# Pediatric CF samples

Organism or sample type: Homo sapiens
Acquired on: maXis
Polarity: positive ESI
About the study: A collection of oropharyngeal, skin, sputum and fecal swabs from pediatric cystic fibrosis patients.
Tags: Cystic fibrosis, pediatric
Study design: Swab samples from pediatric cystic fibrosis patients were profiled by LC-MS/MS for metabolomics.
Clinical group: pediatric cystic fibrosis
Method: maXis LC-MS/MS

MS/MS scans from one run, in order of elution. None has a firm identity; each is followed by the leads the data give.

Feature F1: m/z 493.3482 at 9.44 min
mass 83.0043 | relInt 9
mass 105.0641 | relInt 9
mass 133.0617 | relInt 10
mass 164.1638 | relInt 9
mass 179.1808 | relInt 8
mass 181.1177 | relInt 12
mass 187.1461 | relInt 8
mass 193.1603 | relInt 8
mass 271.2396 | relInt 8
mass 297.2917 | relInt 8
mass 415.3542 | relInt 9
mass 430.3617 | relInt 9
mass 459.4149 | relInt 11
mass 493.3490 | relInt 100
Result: Best ion formula, uncertain: C27H50NaO6+.

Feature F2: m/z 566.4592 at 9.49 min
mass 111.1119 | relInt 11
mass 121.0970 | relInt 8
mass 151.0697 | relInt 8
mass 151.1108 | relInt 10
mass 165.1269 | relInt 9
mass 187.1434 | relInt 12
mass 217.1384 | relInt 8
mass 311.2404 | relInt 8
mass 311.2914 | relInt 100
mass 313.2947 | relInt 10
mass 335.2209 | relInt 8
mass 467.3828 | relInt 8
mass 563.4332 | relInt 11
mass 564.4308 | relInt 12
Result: Small ions: 165.1269 C11H17O+, 121.0970 C4H13N2O2+.

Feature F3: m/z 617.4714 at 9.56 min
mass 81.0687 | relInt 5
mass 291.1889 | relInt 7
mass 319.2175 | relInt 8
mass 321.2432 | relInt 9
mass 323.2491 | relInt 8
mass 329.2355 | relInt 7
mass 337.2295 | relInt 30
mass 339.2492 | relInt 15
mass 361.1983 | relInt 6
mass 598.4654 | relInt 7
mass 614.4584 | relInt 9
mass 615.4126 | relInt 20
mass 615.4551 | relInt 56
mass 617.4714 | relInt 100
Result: Not annotated.
